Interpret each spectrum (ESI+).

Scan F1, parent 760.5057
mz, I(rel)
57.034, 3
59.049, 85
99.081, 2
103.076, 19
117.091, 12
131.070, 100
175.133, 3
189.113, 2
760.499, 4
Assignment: By mass alone: 103.076 C5H11O2+, 59.049 C3H7O+. No formula scored well. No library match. Elutes at 1130 s.

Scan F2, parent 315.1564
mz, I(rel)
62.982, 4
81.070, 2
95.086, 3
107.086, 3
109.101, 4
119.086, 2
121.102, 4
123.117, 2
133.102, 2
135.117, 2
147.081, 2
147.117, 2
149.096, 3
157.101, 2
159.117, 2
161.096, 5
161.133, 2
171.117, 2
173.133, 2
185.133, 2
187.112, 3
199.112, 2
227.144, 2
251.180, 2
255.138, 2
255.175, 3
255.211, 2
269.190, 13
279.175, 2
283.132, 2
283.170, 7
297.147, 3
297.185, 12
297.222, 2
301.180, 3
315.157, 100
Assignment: Tentative composition C17H24NaO4+. This scan alone may not settle the call. Elutes at 1130 s.
Peaks:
81.070 = C6H9+
95.086 = C7H11+
107.086 = C8H11+
109.101 = C8H13+
119.086 = C9H11+
121.102 = C9H13+
123.117 = C9H15+
133.102 = C10H13+
135.117 = C10H15+
147.081 = C10H11O+
147.117 = C11H15+
149.096 = C10H13O+
157.101 = C12H13+
159.117 = C12H15+
161.096 = C11H13O+
161.133 = C12H17+
171.117 = C13H15+
173.133 = C13H17+
185.133 = C14H17+
187.112 = C13H15O+
199.112 = C14H15O+
227.144 = C16H19O+ (loss of CH5NaO3)
255.138 = C17H19O2+ (loss of H5NaO2)
283.132 = C16H20NaO3+ (loss of CH4O)
297.147 = C17H22NaO3+ (loss of H2O)
315.157 = C17H24NaO4+ (precursor)

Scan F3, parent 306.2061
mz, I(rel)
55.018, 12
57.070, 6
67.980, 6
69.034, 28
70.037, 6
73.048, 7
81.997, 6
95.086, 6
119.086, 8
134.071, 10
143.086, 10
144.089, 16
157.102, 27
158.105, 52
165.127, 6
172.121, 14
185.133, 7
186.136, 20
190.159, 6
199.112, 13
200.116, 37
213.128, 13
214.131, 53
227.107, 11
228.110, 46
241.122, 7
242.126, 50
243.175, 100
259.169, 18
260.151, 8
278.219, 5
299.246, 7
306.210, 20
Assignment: Tentative composition C18H28NO3+. Elutes at 1130 s.

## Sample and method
Mass spectrometer: Q Exactive HF
Method: LC-HRMS Q Exactive HF, positive mode
Extract: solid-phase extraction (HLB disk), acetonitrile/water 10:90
Setting: river, Luxembourg monitoring
Material: river surface water
Dataset: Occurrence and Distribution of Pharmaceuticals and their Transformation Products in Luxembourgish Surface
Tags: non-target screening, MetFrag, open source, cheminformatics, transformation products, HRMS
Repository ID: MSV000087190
